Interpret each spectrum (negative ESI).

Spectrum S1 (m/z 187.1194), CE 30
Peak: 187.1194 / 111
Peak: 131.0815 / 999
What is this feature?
Likely Targinine, CNC(=N)NCCCC(N)C(=O)O (C7H16N4O2, [M-H]-). Likely class: Carboxylic acids and derivatives. RT 546 s.
Fragment ions: 131.0815 C5H11N2O2- (piece *NCCCC(N)C(=O)O); 187.1194 C7H15N4O2- (precursor)
Candidates for C7H16N4O2 [M-H]-, with the chance of each: Targinine, CNC(=N)NCCCC(N)C(=O)O, p=86%; none of these, p=14%

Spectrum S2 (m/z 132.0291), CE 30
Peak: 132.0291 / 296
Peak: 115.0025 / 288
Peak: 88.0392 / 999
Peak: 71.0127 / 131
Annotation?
Tentatively Aspartic acid, NC(CC(=O)O)C(=O)O (C4H7NO4, [M-H]-). Likely class: Carboxylic acids and derivatives. RT 547 s.
Fragment ions: 71.0127 C3H3O2- (loss of CH3NO2); 88.0392 C3H6NO2- (loss of CO2); 115.0025 C4H3O4- (loss of NH3); 132.0291 C4H6NO4- (precursor)
Candidates for C4H7NO4 [M-H]-, with the chance of each: Aspartic acid, NC(CC(=O)O)C(=O)O, p=55%; none of these, p=45%

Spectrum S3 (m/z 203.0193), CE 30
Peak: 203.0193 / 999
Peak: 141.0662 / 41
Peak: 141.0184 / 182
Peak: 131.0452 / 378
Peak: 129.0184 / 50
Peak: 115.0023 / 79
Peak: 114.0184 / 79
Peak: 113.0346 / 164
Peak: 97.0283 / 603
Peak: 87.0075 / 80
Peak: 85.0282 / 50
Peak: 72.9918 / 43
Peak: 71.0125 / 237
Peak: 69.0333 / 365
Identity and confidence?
Tentatively Daucic acid, O=C(O)C1=CC(O)C(O)C(C(=O)O)O1 (C7H8O7, [M-H]-). RT 548 s.
Fragment ions: 69.0333 C4H5O-; 71.0125 C3H3O2-; 72.9918 C2HO3-; 85.0282 C4H5O2-; 87.0075 C3H3O3-; 97.0283 C5H5O2-; 115.0023 C4H3O4- (loss of C3H4O3); 129.0184 C5H5O4- (loss of C2H2O3); 141.0184 C6H5O4- (loss of CH2O3); 203.0193 C7H7O7- (precursor)
Candidates for C7H8O7 [M-H]-, with the chance of each: Daucic acid, O=C(O)C1=CC(O)C(O)C(C(=O)O)O1, p=60%; O=C(O)CC(O)C1OC(=O)C(O)=C1O, p=4%; none of these, p=36%

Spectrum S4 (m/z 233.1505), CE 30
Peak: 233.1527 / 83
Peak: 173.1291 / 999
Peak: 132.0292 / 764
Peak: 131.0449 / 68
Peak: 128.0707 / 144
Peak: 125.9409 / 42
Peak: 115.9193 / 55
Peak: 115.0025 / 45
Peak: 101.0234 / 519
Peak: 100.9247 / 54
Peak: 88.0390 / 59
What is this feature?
Small ions: 101.0234 C4H5O3-, 88.0390 C3H6NO2-. RT 548 s.

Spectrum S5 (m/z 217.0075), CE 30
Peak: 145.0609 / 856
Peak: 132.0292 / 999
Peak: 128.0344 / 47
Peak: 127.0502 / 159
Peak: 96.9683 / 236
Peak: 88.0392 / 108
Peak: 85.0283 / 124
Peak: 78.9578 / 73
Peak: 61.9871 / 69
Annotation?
Not annotated. RT 550 s.

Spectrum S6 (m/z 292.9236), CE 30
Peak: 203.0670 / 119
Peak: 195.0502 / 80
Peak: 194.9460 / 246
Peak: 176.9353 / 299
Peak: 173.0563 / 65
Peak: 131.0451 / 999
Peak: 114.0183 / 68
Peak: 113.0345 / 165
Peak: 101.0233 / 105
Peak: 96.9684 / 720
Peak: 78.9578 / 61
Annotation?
Reads as inorganic or metal-containing ion. A better scan would help confirm this. RT 551 s.

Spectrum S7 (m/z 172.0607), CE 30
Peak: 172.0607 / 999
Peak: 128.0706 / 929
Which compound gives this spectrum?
Ion C7H10NO4-, likely [M-H]- of C7H11NO4; structure open. A better scan would help confirm this. RT 551 s.
Fragment ions: 128.0706 C6H10NO2- (loss of CO2); 172.0607 C7H10NO4- (precursor)

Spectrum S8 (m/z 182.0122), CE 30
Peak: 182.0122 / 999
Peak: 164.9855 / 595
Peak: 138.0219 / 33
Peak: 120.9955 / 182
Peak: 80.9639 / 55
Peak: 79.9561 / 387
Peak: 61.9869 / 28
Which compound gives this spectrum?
Reads as inorganic or metal-containing ion. RT 552 s.

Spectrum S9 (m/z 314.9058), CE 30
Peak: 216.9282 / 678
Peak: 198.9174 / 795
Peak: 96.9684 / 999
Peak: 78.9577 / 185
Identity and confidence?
Reads as inorganic or metal-containing ion. RT 553 s.

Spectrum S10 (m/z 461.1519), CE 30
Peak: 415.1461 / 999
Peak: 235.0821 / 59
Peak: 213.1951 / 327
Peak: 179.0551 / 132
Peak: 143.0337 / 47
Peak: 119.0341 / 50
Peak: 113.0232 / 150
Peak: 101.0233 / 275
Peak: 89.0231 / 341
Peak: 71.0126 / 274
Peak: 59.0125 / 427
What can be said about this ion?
Ion formula C16H29O15-; adduct and structure open. Likely class: Glycerolipids. RT 553 s.
Fragment ions: 59.0125 C2H3O2-; 71.0126 C3H3O2-; 89.0231 C3H5O3-; 101.0233 C4H5O3-; 113.0232 C5H5O3-; 119.0341 C4H7O4-; 143.0337 C6H7O4-; 179.0551 C6H11O6-

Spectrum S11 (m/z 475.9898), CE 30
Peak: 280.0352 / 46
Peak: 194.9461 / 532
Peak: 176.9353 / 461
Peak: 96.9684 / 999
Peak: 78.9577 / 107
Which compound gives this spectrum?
Reads as inorganic or metal-containing ion. RT 553 s.

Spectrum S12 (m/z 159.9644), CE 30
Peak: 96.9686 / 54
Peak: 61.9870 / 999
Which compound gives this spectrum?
Likely salt cluster ion: H3NO7P-. RT 554 s.

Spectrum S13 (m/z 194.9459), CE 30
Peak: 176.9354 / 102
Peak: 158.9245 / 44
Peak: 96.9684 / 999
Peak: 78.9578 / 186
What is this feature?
Reads as inorganic or metal-containing ion. RT 554 s.

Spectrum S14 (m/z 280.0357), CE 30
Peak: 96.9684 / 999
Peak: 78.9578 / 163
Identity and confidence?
Reads as inorganic or metal-containing ion. RT 555 s.

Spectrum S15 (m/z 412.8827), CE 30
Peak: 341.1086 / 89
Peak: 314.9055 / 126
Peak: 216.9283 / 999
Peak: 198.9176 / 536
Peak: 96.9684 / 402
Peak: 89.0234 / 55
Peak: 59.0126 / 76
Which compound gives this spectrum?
Reads as inorganic or metal-containing ion. RT 555 s.

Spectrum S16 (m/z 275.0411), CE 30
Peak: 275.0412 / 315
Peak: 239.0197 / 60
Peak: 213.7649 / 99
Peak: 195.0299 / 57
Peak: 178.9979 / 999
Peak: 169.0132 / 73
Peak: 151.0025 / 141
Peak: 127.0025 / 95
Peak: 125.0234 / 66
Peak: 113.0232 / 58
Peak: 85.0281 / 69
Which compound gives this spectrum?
Ion formula probably C10H11O9-. RT 555 s.
Fragment ions: 85.0281 C4H5O2-; 113.0232 C5H5O3-; 125.0234 C6H5O3-; 127.0025 C5H3O4-; 169.0132 C7H5O5-; 275.0412 C10H11O9- (precursor)

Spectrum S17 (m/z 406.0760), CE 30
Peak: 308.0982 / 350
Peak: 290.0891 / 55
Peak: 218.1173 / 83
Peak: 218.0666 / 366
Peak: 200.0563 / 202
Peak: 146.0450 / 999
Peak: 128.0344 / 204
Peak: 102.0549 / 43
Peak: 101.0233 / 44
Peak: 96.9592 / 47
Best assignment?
Precursor loses H3PO4 to 308.0982. Small ions: 128.0344 C5H6NO3-. RT 555 s.

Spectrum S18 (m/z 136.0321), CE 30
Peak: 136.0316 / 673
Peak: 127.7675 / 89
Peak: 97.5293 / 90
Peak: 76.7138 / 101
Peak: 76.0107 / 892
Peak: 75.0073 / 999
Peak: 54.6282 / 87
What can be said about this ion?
Ion formula probably C4H7O5-. What was isolated is the M+1 isotope of that ion. RT 556 s.

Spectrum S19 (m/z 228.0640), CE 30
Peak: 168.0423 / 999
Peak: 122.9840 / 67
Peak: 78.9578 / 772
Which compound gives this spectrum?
Likely Phosphocholine, C[N+](C)(C)CCOP(=O)([O-])O (C5H14NO4P, [M+HCOO]-). RT 556 s.
Fragment ions: 78.9578 O3P- metaphosphate; 122.9840 C2H4O4P-; 168.0423 C4H11NO4P- (piece *[N+](C)(C)CCOP(=O)([O-])O)
Candidates, with the chance of each: Phosphocholine, C[N+](C)(C)CCOP(=O)([O-])O as [M+HCOO]-, p=88%; Demanyl phosphate, CN(C)CCOP(=O)(O)O as [M+CH3COO]-, p=3%; none of these, p=9%

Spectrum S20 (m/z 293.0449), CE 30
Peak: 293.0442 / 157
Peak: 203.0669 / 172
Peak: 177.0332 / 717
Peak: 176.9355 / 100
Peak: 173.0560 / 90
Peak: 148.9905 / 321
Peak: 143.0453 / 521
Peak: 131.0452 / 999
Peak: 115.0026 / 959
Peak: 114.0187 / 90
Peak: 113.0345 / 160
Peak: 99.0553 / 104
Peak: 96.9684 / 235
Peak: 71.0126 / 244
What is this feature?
Small ions: 115.0026 C4H3O4-, 114.0187 C4H4NO3-, 99.0553 C4H7N2O-, 71.0126 C3H3O2-. The spectrum may be mixed. RT 557 s.

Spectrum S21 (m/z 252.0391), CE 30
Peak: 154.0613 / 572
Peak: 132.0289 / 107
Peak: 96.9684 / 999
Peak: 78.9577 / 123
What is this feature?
Ion formula probably C6H11N3O6P-. Likely class: Carboxylic acids and derivatives. RT 558 s.
Fragment ions: 78.9577 O3P-; 96.9684 H2O4P-; 154.0613 C6H8N3O2- (loss of H3PO4)

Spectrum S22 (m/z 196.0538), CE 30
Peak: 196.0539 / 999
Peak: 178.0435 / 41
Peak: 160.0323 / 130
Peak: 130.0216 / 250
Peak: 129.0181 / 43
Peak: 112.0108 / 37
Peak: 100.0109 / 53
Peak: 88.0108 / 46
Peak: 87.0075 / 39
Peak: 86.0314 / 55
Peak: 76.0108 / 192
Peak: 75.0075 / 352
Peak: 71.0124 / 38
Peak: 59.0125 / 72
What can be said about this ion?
Ion formula C6H11O7-; adduct and structure open. What was isolated is the M+1 isotope of that ion. RT 558 s.

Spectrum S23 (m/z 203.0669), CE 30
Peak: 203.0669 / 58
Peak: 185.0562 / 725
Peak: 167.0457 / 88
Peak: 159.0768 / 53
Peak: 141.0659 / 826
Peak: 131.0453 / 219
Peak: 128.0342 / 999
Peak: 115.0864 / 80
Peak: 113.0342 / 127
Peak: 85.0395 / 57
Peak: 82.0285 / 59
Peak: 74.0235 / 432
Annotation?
Ion formula probably C7H11N2O5-. This spectrum alone may not be enough to confirm it. RT 559 s.
Fragment ions: 74.0235 C2H4NO2-; 82.0285 C4H4NO-; 85.0395 C3H5N2O-; 113.0342 C4H5N2O2- (loss of C3H6O3); 115.0864 C5H11N2O- (loss of C2O4); 128.0342 C5H6NO3- (loss of C2H5NO2); 131.0453 C4H7N2O3- (loss of C3H4O2); 141.0659 C6H9N2O2- (loss of CH2O3); 159.0768 C6H11N2O3- (loss of CO2); 167.0457 C7H7N2O3- (loss of 2 H2O); 185.0562 C7H9N2O4- (loss of H2O); 203.0669 C7H11N2O5- (precursor)

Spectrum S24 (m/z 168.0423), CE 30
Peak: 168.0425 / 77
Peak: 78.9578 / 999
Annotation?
Ion C4H11NO4P-, likely [M-H]- of C4H12NO4P; structure open. A better scan would help confirm this. RT 561 s.
Fragment ions: 78.9578 O3P- (loss of C4H11NO); 168.0425 C4H11NO4P- (precursor)
Candidates for C4H12NO4P [M-H]-, with the chance of each: Demanyl phosphate, CN(C)CCOP(=O)(O)O, p=10%; 3-aminobutan-2-yl dihydrogen phosphate, CC(N)C(C)OP(=O)(O)O, p=5%; none of these, p=85%

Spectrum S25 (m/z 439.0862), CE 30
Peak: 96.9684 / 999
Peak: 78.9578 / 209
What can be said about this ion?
Ion formula probably C12H24O15P-. RT 562 s.
Fragment ions: 78.9578 O3P-; 96.9684 H2O4P-

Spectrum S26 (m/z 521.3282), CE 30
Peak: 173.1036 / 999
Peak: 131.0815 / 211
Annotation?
No confident match or formula. RT 564 s.

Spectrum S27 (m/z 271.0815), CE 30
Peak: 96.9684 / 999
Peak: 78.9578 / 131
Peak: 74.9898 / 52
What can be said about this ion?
Candidate ion formulas, none certain: C6H16N4O6P- (score 0.14, explains 77%). RT 565 s.

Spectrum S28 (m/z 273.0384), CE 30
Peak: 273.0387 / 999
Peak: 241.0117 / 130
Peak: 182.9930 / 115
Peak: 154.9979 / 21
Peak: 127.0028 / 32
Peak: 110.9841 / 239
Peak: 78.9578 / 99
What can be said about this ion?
Precursor loses C6H10O5 to 110.9841. Small ions: 127.0028 C5H3O4-. RT 569 s.

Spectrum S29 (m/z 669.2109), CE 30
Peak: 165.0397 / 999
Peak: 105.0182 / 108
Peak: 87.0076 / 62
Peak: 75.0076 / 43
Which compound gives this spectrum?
Small ions: 105.0182 C3H5O4-, 87.0076 C3H3O3-. Candidate ion formulas, none certain: C24H37N4O18- (score 0.16, explains 95%). RT 569 s.

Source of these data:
Sample origin: Arabidopsis thaliana
MS platform: Thermo Q Exactive HF hybrid Orbitrap
Sample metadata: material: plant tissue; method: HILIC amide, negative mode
Dataset: Arabidopsis Nit1 knockout metabolomics
